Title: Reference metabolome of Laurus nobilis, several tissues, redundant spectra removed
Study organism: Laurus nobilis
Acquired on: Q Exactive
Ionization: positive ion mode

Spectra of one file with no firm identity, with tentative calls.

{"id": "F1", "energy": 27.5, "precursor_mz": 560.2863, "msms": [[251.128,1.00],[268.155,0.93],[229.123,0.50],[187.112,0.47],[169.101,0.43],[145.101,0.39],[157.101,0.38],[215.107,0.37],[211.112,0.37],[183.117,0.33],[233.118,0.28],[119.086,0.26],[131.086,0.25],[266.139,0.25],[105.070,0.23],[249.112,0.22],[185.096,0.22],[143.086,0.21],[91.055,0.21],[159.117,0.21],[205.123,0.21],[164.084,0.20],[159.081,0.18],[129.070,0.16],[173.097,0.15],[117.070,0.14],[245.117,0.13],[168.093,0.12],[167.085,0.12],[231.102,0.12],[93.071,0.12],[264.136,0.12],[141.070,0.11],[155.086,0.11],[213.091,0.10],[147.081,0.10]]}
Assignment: Ranked ion formulas (unconfirmed): C30H42NO9+ (score 0.75, explains 96%). Assuming C30H42NO9+: main product ions: 268.155 C14H22NO4+, 266.139 C14H20NO4+, 251.128 C14H19O4+, 249.112 C14H17O4+, 233.118 C14H17O3+, 231.102 C14H15O3+, 229.123 C15H17O2+, 215.107 C14H15O2+, 213.091 C14H13O2+, 211.112 C15H15O+, 205.123 C13H17O2+, 187.112 C13H15O+, 185.096 C13H13O+, 183.117 C14H15+, 173.097 C12H13O+, 169.101 C13H13+, 167.085 C13H11+, 159.117 C12H15+, 159.081 C11H11O+, 157.101 C12H13+, 155.086 C12H11+, 147.081 C10H11O+, 145.101 C11H13+, 143.086 C11H11+, 141.070 C11H9+, 131.086 C10H11+, 129.070 C10H9+, 119.086 C9H11+, 117.070 C9H9+, 105.070 C8H9+, 93.071 C7H9+, 91.055 C7H7+.

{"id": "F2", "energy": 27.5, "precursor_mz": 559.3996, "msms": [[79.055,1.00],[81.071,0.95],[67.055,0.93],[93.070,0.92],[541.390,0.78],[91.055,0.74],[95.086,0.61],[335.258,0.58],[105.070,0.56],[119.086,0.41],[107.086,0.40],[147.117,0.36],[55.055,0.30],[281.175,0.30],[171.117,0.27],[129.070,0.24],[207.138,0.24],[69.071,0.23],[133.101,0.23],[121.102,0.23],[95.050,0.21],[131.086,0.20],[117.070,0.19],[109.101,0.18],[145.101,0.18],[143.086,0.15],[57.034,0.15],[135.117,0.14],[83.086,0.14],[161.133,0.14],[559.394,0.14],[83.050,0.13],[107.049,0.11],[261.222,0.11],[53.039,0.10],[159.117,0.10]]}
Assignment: Tentative composition C34H55O6+. Confidence 0.81.
Fragment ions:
  53.039 = C4H5+
  55.055 = C4H7+
  57.034 = C3H5O+
  67.055 = C5H7+
  69.071 = C5H9+
  79.055 = C6H7+
  81.071 = C6H9+
  83.050 = C5H7O+
  83.086 = C6H11+
  91.055 = C7H7+
  93.070 = C7H9+
  95.050 = C6H7O+
  95.086 = C7H11+
  105.070 = C8H9+
  107.049 = C7H7O+
  107.086 = C8H11+
  109.101 = C8H13+
  117.070 = C9H9+
  119.086 = C9H11+
  121.102 = C9H13+
  129.070 = C10H9+
  131.086 = C10H11+
  133.101 = C10H13+
  135.117 = C10H15+
  143.086 = C11H11+
  145.101 = C11H13+
  147.117 = C11H15+
  159.117 = C12H15+
  161.133 = C12H17+
  171.117 = C13H15+
  207.138 = C13H19O2+
  261.222 = C18H29O+
  281.175 = C16H25O4+
  335.258 = C21H35O3+
  541.390 = C34H53O5+ (loss of H2O)

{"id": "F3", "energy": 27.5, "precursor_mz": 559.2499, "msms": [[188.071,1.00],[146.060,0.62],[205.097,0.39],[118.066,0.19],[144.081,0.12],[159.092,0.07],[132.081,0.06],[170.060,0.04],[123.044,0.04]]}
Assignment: Small ions: 159.092 C10H11N2+, 144.081 C10H10N+, 132.081 C9H10N+, 118.066 C8H8N+. Ranked ion formulas (unconfirmed): C25H39N2O12+ (score 0.41, explains 92%).

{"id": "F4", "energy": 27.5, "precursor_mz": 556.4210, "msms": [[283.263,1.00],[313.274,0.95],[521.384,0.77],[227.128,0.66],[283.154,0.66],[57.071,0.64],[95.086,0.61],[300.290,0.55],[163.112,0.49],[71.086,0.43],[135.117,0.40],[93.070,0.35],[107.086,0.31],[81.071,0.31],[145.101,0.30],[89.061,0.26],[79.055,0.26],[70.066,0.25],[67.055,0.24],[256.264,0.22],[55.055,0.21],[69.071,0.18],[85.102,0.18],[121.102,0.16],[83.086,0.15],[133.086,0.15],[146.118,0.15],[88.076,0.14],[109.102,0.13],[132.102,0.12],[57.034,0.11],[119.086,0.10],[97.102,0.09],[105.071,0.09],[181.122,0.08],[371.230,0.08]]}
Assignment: Precursor loses H2O + NH3 to 521.384. Ranked ion formulas (unconfirmed): C31H58NO7+ (score 0.80, explains 70%). Assuming C31H58NO7+: peaks explained: 521.384 C31H53O6+, 313.274 C19H37O3+, 300.290 C18H38NO2+, 283.263 C18H35O2+, 283.154 C15H23O5+, 256.264 C16H34NO+, 227.128 C12H19O4+, 181.122 C11H17O2+, 163.112 C11H15O+, 146.118 C7H16NO2+, 145.101 C11H13+, 135.117 C10H15+, 132.102 C6H14NO2+, 121.102 C9H13+, 119.086 C9H11+, 109.102 C8H13+, 107.086 C8H11+, 105.071 C8H9+, 97.102 C7H13+, 95.086 C7H11+, 93.070 C7H9+, 88.076 C4H10NO+, 85.102 C6H13+, 83.086 C6H11+, 81.071 C6H9+, 79.055 C6H7+, 71.086 C5H11+, 70.066 C4H8N+, 69.071 C5H9+, 67.055 C5H7+, 57.071 C4H9+, 57.034 C3H5O+, 55.055 C4H7+.

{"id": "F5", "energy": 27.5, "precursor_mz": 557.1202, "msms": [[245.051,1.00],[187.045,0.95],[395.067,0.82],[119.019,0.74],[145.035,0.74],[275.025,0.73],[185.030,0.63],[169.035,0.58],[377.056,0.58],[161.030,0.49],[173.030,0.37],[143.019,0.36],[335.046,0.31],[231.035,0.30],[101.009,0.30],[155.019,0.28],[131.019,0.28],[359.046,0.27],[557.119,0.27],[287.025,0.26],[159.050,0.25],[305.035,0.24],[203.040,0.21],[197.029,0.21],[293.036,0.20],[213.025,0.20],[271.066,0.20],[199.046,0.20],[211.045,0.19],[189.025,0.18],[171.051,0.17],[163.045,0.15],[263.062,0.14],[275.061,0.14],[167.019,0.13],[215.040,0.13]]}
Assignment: Precursor loses C6H10O5 to 395.067, C6H12O6 to 377.056.

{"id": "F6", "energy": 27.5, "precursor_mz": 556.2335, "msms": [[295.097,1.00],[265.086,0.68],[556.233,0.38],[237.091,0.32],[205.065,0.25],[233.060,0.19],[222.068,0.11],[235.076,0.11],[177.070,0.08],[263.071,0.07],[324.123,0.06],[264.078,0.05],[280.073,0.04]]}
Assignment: Ranked ion formulas (unconfirmed): C33H34NO7+ (score 0.80, explains 94%). Assuming C33H34NO7+: fragment formulas: 295.097 C18H15O4+, 265.086 C17H13O3+, 263.071 C17H11O3+, 237.091 C16H13O2+, 235.076 C16H11O2+, 233.060 C16H9O2+, 205.065 C15H9O+, 177.070 C14H9+.

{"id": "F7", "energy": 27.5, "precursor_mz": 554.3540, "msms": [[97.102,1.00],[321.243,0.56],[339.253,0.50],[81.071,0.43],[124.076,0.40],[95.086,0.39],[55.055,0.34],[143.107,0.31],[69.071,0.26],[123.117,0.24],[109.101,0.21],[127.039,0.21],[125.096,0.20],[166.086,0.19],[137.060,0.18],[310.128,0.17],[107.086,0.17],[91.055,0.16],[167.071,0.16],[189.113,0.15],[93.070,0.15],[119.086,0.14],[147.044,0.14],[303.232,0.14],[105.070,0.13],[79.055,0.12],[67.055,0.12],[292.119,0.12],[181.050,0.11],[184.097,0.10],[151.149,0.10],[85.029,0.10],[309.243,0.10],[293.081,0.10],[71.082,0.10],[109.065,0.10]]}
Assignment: Small ions: 151.149 C11H19+, 143.107 C8H15O2+, 127.039 C6H7O3+, 125.096 C8H13O+, 124.076 C7H10NO+, 123.117 C9H15+, 119.086 C9H11+, 109.101 C8H13+, 109.065 C7H9O+, 107.086 C8H11+, 105.070 C8H9+, 97.102 C7H13+, 95.086 C7H11+, 93.070 C7H9+, 85.029 C4H5O2+, 79.055 C6H7+.

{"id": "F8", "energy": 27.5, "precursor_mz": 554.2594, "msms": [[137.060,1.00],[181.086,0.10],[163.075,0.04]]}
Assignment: C27H40NO11+; most likely C27H36O11 as [M+NH4]+. No structure assigned. Confidence 0.89.
Fragment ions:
  137.060 = C8H9O2+
  163.075 = C10H11O2+
  181.086 = C10H13O3+

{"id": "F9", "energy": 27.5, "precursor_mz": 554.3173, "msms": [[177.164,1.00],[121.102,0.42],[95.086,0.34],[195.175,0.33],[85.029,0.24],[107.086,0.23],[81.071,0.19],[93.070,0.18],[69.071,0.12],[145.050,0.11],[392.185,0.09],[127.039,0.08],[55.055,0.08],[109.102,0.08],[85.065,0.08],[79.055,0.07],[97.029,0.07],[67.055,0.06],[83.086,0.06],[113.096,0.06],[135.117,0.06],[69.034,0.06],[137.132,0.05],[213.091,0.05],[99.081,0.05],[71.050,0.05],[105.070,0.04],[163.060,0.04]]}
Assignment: [M+NH4]+ of C25H44O12; a weak lead is CC1=C(CCC(C)OC2OC(CO)C(O)C(O)C2O)C(C)(C)CC(OC2OC(CO)C(O)C(O)C2O)C1 or something close to it. Confidence 0.50.
Fragment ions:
  55.055 = C4H7+
  67.055 = C5H7+
  69.034 = C4H5O+
  69.071 = C5H9+
  71.050 = C4H7O+
  79.055 = C6H7+
  81.071 = C6H9+
  83.086 = C6H11+
  85.029 = C4H5O2+
  85.065 = C5H9O+
  93.070 = C7H9+
  95.086 = C7H11+
  97.029 = C5H5O2+
  99.081 = C6H11O+
  105.070 = C8H9+
  107.086 = C8H11+
  109.102 = C8H13+
  113.096 = C7H13O+
  121.102 = C9H13+
  127.039 = C6H7O3+
  135.117 = C10H15+
  137.132 = C10H17+
  145.050 = C6H9O4+
  163.060 = C6H11O5+
  177.164 = C13H21+
  195.175 = C13H23O+
  213.091 = C14H13O2+

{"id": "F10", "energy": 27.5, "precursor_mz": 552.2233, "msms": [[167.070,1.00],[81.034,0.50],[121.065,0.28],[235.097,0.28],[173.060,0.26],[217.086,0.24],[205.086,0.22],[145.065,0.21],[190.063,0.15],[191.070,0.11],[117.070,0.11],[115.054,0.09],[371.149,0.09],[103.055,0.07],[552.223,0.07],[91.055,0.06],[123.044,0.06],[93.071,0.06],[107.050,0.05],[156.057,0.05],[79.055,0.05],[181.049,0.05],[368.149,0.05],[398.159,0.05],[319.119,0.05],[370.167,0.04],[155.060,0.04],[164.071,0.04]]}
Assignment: Tentative composition C30H34NO9+. Confidence 0.67.
Fragment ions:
  79.055 = C6H7+
  81.034 = C5H5O+
  91.055 = C7H7+
  93.071 = C7H9+
  103.055 = C8H7+
  107.050 = C7H7O+
  115.054 = C9H7+
  117.070 = C9H9+
  121.065 = C8H9O+
  123.044 = C7H7O2+
  145.065 = C10H9O+
  164.071 = C9H10NO2+
  167.070 = C9H11O3+
  173.060 = C11H9O2+
  181.049 = C9H9O4+
  190.063 = C11H10O3+•
  191.070 = C11H11O3+
  205.086 = C12H13O3+
  217.086 = C13H13O3+
  235.097 = C13H15O4+
  319.119 = C17H19O6+
  368.149 = C21H22NO5+ (loss of C9H12O4)
  371.149 = C21H23O6+ (loss of C9H11NO3)
  552.223 = C30H34NO9+ precursor

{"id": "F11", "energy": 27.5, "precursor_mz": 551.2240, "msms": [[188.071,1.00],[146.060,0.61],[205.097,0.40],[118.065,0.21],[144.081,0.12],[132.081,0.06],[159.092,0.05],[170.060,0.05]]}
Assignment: Ranked ion formulas (unconfirmed): C26H35N2O11+ (score 0.59, explains 93%). Assuming C26H35N2O11+: assigned ions: 205.097 C11H13N2O2+, 188.071 C11H10NO2+, 170.060 C11H8NO+, 159.092 C10H11N2+, 146.060 C9H8NO+, 144.081 C10H10N+, 132.081 C9H10N+, 118.065 C8H8N+.

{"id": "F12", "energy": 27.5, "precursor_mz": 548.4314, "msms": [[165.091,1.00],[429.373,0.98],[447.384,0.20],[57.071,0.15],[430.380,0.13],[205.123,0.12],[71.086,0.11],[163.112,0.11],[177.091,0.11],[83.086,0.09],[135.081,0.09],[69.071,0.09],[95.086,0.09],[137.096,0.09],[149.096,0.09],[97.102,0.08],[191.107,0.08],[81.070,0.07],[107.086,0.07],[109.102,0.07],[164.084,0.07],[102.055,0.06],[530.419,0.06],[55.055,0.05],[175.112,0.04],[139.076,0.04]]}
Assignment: [M+NH4]+ of C33H54O5; probably vitamin e succinate, Cc1c(C)c2c(c(C)c1OC(=O)CCC(=O)O)CCC(C)(CCCC(C)CCCC(C)CCCC(C)C)O2 or a near isomer. Class: Prenol lipids. Confidence 0.84.
Fragment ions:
  55.055 = C4H7+
  57.071 = C4H9+
  69.071 = C5H9+
  71.086 = C5H11+
  81.070 = C6H9+
  83.086 = C6H11+
  95.086 = C7H11+
  97.102 = C7H13+
  107.086 = C8H11+
  109.102 = C8H13+
  135.081 = C9H11O+
  137.096 = C9H13O+
  139.076 = C8H11O2+
  149.096 = C10H13O+
  163.112 = C11H15O+
  165.091 = C10H13O2+
  175.112 = C12H15O+
  177.091 = C11H13O2+
  191.107 = C12H15O2+
  205.123 = C13H17O2+
  429.373 = C29H49O2+ (loss of C4H9NO3)
  447.384 = C29H51O3+ (loss of C4H7NO2)
Chance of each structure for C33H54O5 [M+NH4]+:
  49% vitamin e succinate, Cc1c(C)c2c(c(C)c1OC(=O)CCC(=O)O)CCC(C)(CCCC(C)CCCC(C)CCCC(C)C)O2
  10% CC(=O)Oc1c(C)c(C)c2c(c1C)CC(OC(C)=O)C(C)(CCCC(C)CCCC(C)CCCC(C)C)O2
  7% COC(=O)CC(=O)Oc1c(C)c(C)c2c(c1C)CCC(C)(CCCC(C)CCCC(C)CCCC(C)C)O2
  6% C=CC(O)OC(=O)Oc1c(C)c(C)c2c(c1C)CCC(C)(CCCC(C)CCCC(C)CCCC(C)C)O2
  6% CCCCCCCCCCCCCCCCC(COC(C)=O)C1Cc2c(C)c(OC(C)=O)c(C)c(C)c2O1
  22% none of these

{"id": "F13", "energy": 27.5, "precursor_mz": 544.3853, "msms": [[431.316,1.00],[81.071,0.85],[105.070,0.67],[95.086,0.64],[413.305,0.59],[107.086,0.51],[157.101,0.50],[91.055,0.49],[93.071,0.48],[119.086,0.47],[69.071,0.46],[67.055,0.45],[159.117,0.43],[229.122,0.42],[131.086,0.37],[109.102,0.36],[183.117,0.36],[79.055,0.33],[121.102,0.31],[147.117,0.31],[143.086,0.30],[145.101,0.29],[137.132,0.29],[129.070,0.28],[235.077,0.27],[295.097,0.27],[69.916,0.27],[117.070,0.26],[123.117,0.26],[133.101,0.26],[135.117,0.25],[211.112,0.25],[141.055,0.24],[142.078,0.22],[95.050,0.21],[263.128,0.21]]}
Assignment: Small ions: 159.117 C12H15+, 157.101 C12H13+, 147.117 C11H15+, 145.101 C11H13+, 143.086 C11H11+, 141.055 C7H9O3+, 137.132 C10H17+, 135.117 C10H15+, 133.101 C10H13+, 131.086 C10H11+, 129.070 C10H9+, 123.117 C9H15+, 121.102 C9H13+, 119.086 C9H11+, 117.070 C9H9+, 109.102 C8H13+, 107.086 C8H11+, 105.070 C8H9+, 95.086 C7H11+, 95.050 C6H7O+, 93.071 C7H9+, 91.055 C7H7+.

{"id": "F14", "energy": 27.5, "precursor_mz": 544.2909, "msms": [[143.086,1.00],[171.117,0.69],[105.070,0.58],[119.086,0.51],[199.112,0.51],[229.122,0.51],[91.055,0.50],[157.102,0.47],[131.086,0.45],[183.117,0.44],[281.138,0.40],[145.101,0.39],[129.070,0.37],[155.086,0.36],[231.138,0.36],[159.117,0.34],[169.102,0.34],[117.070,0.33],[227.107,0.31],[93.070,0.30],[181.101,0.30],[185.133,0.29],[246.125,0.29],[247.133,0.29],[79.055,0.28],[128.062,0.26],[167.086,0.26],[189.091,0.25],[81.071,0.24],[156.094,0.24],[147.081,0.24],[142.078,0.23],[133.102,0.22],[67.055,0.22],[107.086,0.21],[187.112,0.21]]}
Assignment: Tentative composition C30H42NO8+. Confidence 0.61.
Fragment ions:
  67.055 = C5H7+
  79.055 = C6H7+
  81.071 = C6H9+
  91.055 = C7H7+
  93.070 = C7H9+
  105.070 = C8H9+
  107.086 = C8H11+
  117.070 = C9H9+
  119.086 = C9H11+
  128.062 = C10H8+•
  129.070 = C10H9+
  131.086 = C10H11+
  133.102 = C10H13+
  142.078 = C11H10+•
  143.086 = C11H11+
  145.101 = C11H13+
  147.081 = C10H11O+
  155.086 = C12H11+
  156.094 = C12H12+•
  157.102 = C12H13+
  159.117 = C12H15+
  167.086 = C13H11+
  169.102 = C13H13+
  171.117 = C13H15+
  181.101 = C14H13+
  183.117 = C14H15+
  185.133 = C14H17+
  187.112 = C13H15O+
  189.091 = C12H13O2+
  199.112 = C14H15O+
  227.107 = C15H15O2+
  229.122 = C15H17O2+
  231.138 = C15H19O2+
  246.125 = C15H18O3+•
  247.133 = C15H19O3+
  281.138 = C15H21O5+

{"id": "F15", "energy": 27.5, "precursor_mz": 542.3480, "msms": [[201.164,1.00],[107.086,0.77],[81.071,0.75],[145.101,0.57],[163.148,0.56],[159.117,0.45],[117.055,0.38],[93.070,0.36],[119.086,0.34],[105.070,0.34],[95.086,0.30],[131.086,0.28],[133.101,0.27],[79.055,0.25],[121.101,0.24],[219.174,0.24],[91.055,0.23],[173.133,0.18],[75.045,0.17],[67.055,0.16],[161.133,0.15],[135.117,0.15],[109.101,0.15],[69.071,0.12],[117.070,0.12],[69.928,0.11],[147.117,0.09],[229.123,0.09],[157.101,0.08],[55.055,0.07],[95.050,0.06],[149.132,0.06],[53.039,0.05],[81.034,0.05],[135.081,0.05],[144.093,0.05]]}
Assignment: C32H48NO6+; most likely C32H44O6 as [M+NH4]+. No structure assigned. Confidence 0.83.
Fragment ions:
  53.039 = C4H5+
  55.055 = C4H7+
  67.055 = C5H7+
  69.071 = C5H9+
  75.045 = C3H7O2+
  79.055 = C6H7+
  81.034 = C5H5O+
  81.071 = C6H9+
  91.055 = C7H7+
  93.070 = C7H9+
  95.050 = C6H7O+
  95.086 = C7H11+
  105.070 = C8H9+
  107.086 = C8H11+
  109.101 = C8H13+
  117.055 = C5H9O3+
  117.070 = C9H9+
  119.086 = C9H11+
  121.101 = C9H13+
  131.086 = C10H11+
  133.101 = C10H13+
  135.081 = C9H11O+
  135.117 = C10H15+
  145.101 = C11H13+
  147.117 = C11H15+
  149.132 = C11H17+
  157.101 = C12H13+
  159.117 = C12H15+
  161.133 = C12H17+
  163.148 = C12H19+
  173.133 = C13H17+
  201.164 = C15H21+
  219.174 = C15H23O+
  229.123 = C15H17O2+

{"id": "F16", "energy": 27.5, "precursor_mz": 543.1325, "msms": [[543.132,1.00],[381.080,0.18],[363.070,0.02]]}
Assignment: C21H28NaO15+; most likely C21H28O15 as [M+Na]+. No structure assigned. Confidence 0.72.
Fragment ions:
  363.070 = C15H16NaO9+ (loss of C6H12O6)
  381.080 = C15H18NaO10+ (loss of C6H10O5)
  543.132 = C21H28NaO15+ precursor
